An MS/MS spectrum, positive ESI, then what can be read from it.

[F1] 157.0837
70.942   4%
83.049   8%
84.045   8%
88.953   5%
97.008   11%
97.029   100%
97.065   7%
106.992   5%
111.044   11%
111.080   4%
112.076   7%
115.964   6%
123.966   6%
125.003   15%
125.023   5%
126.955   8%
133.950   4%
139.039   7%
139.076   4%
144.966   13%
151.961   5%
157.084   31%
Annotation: Best ion formula, uncertain: C6H14NaO3+. This spectrum alone may not be enough to confirm it. Much of the strong signal is not assigned to this ion. Retention time: 6.8 min.

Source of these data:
Organism or sample type: Solanum lycopersicum
MS platform: Q Exactive
Preparation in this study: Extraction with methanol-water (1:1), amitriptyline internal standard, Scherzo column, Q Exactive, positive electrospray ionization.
Extract: methanol-water (1:1)
Material: Locular Tissue
Method: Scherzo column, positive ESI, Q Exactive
Title: Tomato Endophyte Positive Mode
